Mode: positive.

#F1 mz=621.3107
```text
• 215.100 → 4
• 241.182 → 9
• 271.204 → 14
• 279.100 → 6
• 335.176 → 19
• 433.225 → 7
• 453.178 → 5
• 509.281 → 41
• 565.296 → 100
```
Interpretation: Ion formula C33H51O7P2+; adduct and structure open. A better scan would help confirm this. Some main peaks are unassigned, so the spectrum may be mixed. It comes off at 36.6 min.

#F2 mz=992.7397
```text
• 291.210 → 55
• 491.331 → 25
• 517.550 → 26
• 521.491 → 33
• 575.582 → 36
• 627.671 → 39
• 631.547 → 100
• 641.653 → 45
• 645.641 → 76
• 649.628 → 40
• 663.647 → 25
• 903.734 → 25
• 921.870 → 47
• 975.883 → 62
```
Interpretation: Ion formula probably C57H102NO12+. A better scan would help confirm this. It comes off at 38.4 min.

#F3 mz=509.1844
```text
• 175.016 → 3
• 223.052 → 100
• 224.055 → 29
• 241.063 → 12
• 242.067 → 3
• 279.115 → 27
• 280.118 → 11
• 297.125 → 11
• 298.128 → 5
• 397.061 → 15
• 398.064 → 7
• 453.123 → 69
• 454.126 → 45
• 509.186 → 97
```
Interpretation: Reads as metal adduct ion. Estimated probability 0.66. It comes off at 36.9 min.

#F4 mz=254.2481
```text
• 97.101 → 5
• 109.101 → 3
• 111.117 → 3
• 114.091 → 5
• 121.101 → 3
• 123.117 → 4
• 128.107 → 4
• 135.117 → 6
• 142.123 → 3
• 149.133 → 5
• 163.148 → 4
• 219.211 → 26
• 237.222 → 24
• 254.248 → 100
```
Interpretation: A weak lead: FA 16:1 amide, C16H31NO, [M+H]+. Estimated probability 0.53. It comes off at 37.5 min.
Assigned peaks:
254.248 C16H32NO+ (precursor)
237.222 C16H29O+ (loss of NH3)
219.211 C16H27+ (loss of H2O + NH3)
142.123 C8H16NO+ (loss of C8H16)
135.117 C10H15+ (loss of C6H17NO)
128.107 C7H14NO+ (loss of C9H18)
123.117 C9H15+ (loss of C7H17NO)
121.101 C9H13+ (loss of C7H19NO)
114.091 C6H12NO+ (loss of C10H20)
111.117 C8H15+ (loss of C8H17NO)
109.101 C8H13+ (loss of C8H19NO)
97.101 C7H13+ (loss of C9H19NO)

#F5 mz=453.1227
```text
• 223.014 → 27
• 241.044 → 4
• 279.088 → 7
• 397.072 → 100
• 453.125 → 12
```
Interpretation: Formula candidates: C22H21N4O5S+ (score 0.22, explains 85%). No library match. It comes off at 37.1 min.

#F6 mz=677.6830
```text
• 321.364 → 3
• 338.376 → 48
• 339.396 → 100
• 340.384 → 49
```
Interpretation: Ion formula probably C44H87N2O2+. The selected precursor is its M+2 isotope peak. It comes off at 37.7 min.

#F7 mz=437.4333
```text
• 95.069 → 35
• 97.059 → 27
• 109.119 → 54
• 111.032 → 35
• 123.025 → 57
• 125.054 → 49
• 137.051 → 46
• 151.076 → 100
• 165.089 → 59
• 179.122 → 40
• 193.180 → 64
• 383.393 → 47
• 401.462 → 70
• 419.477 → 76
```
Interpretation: Ion formula C29H57O2+; adduct and structure open. A better scan would help confirm this. Some main peaks are unassigned, so the spectrum may be mixed. It comes off at 37.9 min.

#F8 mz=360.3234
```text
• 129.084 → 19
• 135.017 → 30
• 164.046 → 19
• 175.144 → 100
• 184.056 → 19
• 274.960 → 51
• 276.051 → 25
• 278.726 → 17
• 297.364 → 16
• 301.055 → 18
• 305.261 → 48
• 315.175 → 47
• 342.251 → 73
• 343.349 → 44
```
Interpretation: Ion formula C22H43NNaO+; adduct and structure open. Another ion of the same compound would help confirm this. It comes off at 38.5 min.

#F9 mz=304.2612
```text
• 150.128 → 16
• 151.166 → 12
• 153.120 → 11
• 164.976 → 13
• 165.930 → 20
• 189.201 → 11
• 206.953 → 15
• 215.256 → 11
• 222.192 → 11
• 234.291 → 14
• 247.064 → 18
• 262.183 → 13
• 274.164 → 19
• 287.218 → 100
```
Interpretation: Ion formula probably C18H35NNaO+. Another ion of the same compound would help confirm this. Some main peaks are unassigned, so the spectrum may be mixed. It comes off at 38.7 min.

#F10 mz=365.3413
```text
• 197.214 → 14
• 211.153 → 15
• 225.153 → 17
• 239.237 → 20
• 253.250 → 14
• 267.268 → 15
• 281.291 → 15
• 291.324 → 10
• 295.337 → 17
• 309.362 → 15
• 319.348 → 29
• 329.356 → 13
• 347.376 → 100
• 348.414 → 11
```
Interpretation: Ion formula C24H45O2+; adduct and structure open. A better scan would help confirm this. Some main peaks are unassigned, so the spectrum may be mixed. It comes off at 36.6 min.

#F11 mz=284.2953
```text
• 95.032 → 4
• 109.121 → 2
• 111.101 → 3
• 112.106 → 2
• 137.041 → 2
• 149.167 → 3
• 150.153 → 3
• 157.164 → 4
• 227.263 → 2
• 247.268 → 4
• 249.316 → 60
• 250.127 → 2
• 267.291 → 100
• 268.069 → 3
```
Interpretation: Ion formula probably C18H38NO+. A better scan would help confirm this. It comes off at 38.1 min.

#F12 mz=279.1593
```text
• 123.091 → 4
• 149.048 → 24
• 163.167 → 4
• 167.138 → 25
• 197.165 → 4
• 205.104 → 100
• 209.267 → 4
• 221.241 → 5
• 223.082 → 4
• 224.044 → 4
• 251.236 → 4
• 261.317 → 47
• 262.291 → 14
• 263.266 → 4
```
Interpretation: Ion formula probably C16H23O4+. A better scan would help confirm this. Some main peaks are unassigned, so the spectrum may be mixed. It comes off at 38.2 min.

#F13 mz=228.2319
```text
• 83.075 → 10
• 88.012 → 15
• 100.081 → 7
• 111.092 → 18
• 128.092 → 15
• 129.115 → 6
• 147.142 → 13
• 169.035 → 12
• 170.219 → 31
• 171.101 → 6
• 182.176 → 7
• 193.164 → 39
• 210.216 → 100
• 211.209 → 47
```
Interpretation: Ion formula probably C14H30NO+. Some main peaks are unassigned, so the spectrum may be mixed. It comes off at 37.8 min.

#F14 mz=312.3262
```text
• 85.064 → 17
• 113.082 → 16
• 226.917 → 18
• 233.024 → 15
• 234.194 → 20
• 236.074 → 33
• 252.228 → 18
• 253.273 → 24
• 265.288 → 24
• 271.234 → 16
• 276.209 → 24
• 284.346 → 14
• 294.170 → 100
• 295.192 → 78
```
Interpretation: Ion formula probably C20H42NO+. A better scan would help confirm this. It comes off at 38.0 min.

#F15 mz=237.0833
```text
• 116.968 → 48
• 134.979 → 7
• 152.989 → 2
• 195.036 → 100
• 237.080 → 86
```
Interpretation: Likely calcium adduct ion: CaC8H21O3S+. Estimated probability 0.93. It comes off at 37.8 min.

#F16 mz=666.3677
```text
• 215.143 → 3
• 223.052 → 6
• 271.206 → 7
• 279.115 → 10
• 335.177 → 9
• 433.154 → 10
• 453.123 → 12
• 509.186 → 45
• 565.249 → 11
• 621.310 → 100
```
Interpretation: Neutral losses: C2H7N to 621.310. Formula candidates: C35H58NO7P2+ (score 0.45, explains 100%). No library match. It comes off at 36.8 min.

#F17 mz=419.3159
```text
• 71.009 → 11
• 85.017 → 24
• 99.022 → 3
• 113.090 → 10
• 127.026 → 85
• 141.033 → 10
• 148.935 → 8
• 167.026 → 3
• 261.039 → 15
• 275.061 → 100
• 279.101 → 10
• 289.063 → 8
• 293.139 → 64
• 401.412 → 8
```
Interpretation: Ion formula probably C26H43O4+. A better scan would help confirm this. Some main peaks are unassigned, so the spectrum may be mixed. It comes off at 37.5 min.

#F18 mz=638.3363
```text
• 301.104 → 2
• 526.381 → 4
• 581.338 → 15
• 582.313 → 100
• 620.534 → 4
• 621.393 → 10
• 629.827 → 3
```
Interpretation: Ion formula probably C33H54NO7P2+. Another ion of the same compound would help confirm this. Estimated probability 0.77. It comes off at 37.8 min.
Assigned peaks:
582.313 C30H50NO6P2+ (loss of C3H4O)
581.338 C31H53NO5P2+•

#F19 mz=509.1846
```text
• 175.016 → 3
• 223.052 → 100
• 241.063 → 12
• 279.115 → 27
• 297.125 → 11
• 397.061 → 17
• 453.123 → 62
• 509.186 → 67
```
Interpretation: Reads as metal adduct ion. Estimated probability 0.66. It comes off at 37.3 min.

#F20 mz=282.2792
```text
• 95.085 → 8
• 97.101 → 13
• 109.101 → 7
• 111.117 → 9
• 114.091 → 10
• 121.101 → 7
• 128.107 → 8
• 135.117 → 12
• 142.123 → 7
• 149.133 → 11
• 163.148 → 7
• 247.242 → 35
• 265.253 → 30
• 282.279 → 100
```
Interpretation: A weak lead: FA 18:1 amide, C18H35NO, [M+H]+. Estimated probability 0.61. It comes off at 38.3 min.
Assigned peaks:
282.279 C18H36NO+ (precursor)
265.253 C18H33O+ (loss of NH3)
247.242 C18H31+ (loss of H2O + NH3)
149.133 C11H17+ (loss of C7H19NO)
142.123 C8H16NO+ (loss of C10H20)
135.117 C10H15+ (loss of C8H21NO)
128.107 C7H14NO+ (loss of C11H22)
121.101 C9H13+ (loss of C9H23NO)
114.091 C6H12NO+ (loss of C12H24)
111.117 C8H15+ (loss of C10H21NO)
109.101 C8H13+ (loss of C10H23NO)
97.101 C7H13+ (loss of C11H23NO)
95.085 C7H11+ (loss of C11H25NO)

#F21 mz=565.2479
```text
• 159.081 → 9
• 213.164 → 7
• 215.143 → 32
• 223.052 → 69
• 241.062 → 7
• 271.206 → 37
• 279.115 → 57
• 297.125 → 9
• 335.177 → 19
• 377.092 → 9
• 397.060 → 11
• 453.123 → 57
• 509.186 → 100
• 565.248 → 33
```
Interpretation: Ion formula probably C29H43O7P2+. Estimated probability 0.58. It comes off at 36.7 min.
Assigned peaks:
565.248 C29H43O7P2+ (precursor)
509.186 C25H35O7P2+ (loss of C4H8)
453.123 C21H27O7P2+ (loss of C8H16)
397.060 C17H19O7P2+ (loss of C12H24)
377.092 C15H23O7P2+ (loss of C14H20)
335.177 C19H28O3P+
297.125 C15H22O4P+
279.115 C15H20O3P+
271.206 C19H27O+
241.062 C11H14O4P+
223.052 C11H12O3P+
215.143 C15H19O+
213.164 C16H21+
159.081 C11H11O+

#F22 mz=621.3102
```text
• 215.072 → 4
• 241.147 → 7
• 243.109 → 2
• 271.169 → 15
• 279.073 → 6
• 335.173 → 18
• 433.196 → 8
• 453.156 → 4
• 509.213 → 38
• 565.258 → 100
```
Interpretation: Ion formula C33H51O7P2+; adduct and structure open. A better scan would help confirm this. It comes off at 37.6 min.

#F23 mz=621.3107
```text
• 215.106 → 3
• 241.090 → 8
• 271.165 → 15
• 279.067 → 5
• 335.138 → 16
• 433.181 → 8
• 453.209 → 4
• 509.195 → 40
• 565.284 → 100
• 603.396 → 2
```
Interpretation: C33H51O7P2+; most likely C33H50O7P2 as [M+H]+. No structure assigned. Class: Benzene and substituted derivatives. A better scan would help confirm this. Estimated probability 0.89. It comes off at 38.6 min.
Assigned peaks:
565.284 C30H47O6P2+ (loss of C3H4O)
335.138 C11H29O7P2+
Ranked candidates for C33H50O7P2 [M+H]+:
29% CC(C)(C)c1ccc(OP2OCC3(CO2)COP(=O)(Oc2ccc(C(C)(C)C)cc2C(C)(C)C)OC3)c(C(C)(C)C)c1
3% CC(C)(C)c1ccc(OP2(=O)OCC3(CO2)COP(=O)(c2ccc(C(C)(C)C)cc2C(C)(C)C)OC3)c(C(C)(C)C)c1 (in silico)
68% not listed

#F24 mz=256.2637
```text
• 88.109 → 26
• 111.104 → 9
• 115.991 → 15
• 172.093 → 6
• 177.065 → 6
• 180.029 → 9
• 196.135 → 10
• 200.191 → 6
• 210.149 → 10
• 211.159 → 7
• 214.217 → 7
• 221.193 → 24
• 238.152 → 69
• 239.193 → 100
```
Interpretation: Ion formula probably C16H34NO+. A better scan would help confirm this. It comes off at 38.2 min.

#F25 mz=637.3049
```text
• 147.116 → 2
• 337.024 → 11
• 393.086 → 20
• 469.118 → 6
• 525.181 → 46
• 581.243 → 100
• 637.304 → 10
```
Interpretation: Neutral losses: C4H8 to 581.243. Formula candidates: C28H46N4NaO11+ (score 0.09, explains 78%). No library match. It comes off at 38.4 min.

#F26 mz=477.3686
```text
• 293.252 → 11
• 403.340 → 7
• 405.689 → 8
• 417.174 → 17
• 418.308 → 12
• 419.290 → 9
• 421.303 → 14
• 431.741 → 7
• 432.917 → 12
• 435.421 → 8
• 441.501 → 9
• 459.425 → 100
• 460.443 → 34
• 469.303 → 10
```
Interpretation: Ion formula probably C28H49N2O4+. A better scan would help confirm this. It comes off at 37.9 min.

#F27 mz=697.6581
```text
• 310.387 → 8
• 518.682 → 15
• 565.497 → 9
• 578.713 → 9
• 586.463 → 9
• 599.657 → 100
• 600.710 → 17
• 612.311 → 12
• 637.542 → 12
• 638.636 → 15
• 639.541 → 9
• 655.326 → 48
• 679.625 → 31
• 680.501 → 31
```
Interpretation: Ion formula C44H86N2NaO2+; adduct and structure open. Another ion of the same compound would help confirm this. It comes off at 37.6 min.

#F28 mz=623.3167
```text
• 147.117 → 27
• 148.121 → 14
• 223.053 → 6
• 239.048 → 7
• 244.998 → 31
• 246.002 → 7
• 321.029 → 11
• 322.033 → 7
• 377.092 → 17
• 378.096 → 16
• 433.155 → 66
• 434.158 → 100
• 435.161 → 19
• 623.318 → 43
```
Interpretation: Ion formula probably C33H51O7P2+. The selected precursor is its M+2 isotope peak. Estimated probability 0.71. It comes off at 36.8 min.

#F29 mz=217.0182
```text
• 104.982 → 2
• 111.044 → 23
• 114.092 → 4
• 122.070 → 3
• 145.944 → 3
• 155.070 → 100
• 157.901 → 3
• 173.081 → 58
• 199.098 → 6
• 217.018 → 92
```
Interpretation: Small ions: 111.044 C6H7O2+. No formula scored well. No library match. It comes off at 38.2 min.

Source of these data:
Sample origin: Homo sapiens
Mass spectrometer: LTQ Orbitrap Velos
Material: Calu-3 2B4 cells
Method: lipidomics, positive mode
Treatment: icMERS-CoV infection
Time: 12 hours
Project: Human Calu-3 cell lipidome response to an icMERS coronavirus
